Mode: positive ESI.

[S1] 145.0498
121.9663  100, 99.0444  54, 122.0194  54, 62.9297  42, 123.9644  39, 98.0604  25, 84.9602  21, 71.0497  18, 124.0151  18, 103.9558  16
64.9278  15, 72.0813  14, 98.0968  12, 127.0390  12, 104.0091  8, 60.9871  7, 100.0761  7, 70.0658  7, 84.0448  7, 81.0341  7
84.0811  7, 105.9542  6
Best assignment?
Losses from the precursor: H2O to 127.0390, CH2O2 to 99.0444, C2H2O3 to 71.0497. Ion formula C6H9O4+; adduct and structure open. Some main peaks are unassigned, so the spectrum may be mixed. RT = 390 s

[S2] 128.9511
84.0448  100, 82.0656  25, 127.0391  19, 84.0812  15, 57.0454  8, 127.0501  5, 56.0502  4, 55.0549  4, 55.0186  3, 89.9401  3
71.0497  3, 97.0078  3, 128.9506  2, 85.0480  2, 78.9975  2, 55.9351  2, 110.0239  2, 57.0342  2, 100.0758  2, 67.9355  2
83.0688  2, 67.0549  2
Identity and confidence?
Formula: undetermined. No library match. RT = 388 s

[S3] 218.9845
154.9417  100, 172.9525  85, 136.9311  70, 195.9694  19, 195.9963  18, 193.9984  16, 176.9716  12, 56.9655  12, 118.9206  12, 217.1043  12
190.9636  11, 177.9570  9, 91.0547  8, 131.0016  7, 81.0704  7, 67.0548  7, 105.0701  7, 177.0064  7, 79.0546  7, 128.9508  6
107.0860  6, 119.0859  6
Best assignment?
Reads as inorganic or metal-containing ion. This scan alone may not settle the call. Estimated probability 0.78. RT = 389 s

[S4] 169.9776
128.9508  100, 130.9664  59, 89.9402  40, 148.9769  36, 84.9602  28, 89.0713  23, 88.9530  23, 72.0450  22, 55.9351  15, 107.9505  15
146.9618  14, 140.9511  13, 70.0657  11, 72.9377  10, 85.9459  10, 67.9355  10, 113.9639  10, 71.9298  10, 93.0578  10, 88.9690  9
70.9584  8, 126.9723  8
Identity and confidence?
Reads as inorganic or metal-containing ion. Estimated probability 0.80. RT = 384 s

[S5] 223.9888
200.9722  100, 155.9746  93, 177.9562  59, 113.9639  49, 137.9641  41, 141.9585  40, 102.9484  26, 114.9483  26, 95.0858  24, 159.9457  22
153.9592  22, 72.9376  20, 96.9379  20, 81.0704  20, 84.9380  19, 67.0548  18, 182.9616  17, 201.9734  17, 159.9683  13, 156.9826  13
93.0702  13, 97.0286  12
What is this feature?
Reads as inorganic or metal-containing ion. Estimated probability 0.65. RT = 386 s

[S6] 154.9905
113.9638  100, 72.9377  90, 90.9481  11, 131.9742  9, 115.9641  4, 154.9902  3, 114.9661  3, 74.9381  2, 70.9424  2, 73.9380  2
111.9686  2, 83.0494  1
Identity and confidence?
Reads as inorganic or metal-containing ion. Estimated probability 0.80. RT = 386 s

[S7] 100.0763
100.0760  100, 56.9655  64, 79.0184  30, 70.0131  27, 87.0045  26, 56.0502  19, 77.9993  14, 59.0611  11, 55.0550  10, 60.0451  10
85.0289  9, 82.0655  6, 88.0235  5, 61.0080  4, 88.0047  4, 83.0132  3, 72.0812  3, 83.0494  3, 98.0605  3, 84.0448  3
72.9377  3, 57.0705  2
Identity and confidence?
Losses from the precursor: CH3NO to 55.0550. Best ion formula, uncertain: C5H10NO+. This scan alone may not settle the call. RT = 388 s

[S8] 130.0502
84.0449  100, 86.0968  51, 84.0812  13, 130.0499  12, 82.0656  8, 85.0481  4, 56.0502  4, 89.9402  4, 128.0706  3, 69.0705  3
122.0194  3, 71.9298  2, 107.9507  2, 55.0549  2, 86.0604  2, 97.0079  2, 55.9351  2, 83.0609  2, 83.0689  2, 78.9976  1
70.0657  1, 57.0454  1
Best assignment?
Losses from the precursor: CH2O2 to 84.0449. Likely Pyroglutamic acid, O=C1CCC(C(=O)O)N1 or a close isomer (C5H7NO3, [M+H]+). Class: Carboxylic acids and derivatives. Estimated probability 0.78. RT = 382 s.
Candidates for C5H7NO3 [M+H]+, with the chance of each: Pyroglutamic acid, O=C1CCC(C(=O)O)N1 (44%); 4-hydroxy-2,3-dihydro-1H-pyrrole-2-carboxylic acid, O=C(O)C1CC(O)=CN1 (3%); none of these (53%)

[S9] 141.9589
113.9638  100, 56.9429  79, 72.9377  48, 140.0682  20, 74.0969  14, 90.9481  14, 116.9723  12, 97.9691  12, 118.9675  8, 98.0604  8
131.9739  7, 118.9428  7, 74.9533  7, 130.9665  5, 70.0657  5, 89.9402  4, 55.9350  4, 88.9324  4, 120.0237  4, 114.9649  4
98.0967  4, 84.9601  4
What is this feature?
Probably not a sample metabolite as such: iron adduct ion, FeC3H4NO2+. Estimated probability 0.97. RT = 383 s

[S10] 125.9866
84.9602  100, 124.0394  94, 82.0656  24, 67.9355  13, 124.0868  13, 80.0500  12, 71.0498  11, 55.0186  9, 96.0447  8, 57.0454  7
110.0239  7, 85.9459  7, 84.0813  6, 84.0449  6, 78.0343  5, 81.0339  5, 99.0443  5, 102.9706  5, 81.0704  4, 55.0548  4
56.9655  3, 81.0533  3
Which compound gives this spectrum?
Formula: undetermined. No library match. RT = 387 s

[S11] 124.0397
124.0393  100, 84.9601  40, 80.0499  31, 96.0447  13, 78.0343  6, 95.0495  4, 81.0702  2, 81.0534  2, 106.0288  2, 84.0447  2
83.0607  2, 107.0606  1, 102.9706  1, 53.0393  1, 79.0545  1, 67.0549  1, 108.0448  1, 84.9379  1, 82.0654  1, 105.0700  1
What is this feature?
Losses from the precursor: CO to 96.0447, CO2 to 80.0499, CH2O2 to 78.0343. Ion formula C6H6NO2+; adduct and structure open. Class: Pyridines and derivatives. Estimated probability 1.00. RT = 384 s

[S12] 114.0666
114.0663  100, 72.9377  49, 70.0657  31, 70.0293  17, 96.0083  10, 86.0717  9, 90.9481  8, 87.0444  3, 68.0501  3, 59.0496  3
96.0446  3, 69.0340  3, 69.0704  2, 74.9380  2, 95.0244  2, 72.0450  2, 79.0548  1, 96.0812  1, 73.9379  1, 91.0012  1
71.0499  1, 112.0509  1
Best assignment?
Losses from the precursor: CO to 86.0717. Best ion formula, uncertain: C4H8N3O+. RT = 389 s

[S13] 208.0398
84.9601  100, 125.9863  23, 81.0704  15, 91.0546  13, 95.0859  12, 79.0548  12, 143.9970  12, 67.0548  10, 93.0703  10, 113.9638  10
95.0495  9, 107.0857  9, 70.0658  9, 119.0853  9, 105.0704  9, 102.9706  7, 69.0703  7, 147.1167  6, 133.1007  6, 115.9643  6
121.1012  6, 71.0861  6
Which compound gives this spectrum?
Reads as inorganic or metal-containing ion. This scan alone may not settle the call. Estimated probability 0.78. RT = 388 s

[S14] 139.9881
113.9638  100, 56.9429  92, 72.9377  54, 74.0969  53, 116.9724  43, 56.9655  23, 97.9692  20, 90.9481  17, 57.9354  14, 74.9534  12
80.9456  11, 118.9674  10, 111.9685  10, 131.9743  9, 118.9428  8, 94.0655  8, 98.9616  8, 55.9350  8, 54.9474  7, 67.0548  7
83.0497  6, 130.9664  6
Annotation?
Reads as inorganic or metal-containing ion. Estimated probability 0.80. RT = 385 s

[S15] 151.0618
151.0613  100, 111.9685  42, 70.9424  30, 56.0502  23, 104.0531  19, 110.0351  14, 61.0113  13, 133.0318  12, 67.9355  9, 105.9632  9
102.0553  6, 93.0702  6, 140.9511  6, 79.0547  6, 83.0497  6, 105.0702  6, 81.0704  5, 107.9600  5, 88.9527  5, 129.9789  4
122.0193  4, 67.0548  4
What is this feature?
Best ion formula, uncertain: C6H7N4O+. RT = 386 s

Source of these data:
Sample origin: Mus musculus
Mass spectrometer: Q Exactive Plus
Treatment: vehicle
Intestine segment position: B
Material: large intestine tissue
Time: 10 days of treatment
Health: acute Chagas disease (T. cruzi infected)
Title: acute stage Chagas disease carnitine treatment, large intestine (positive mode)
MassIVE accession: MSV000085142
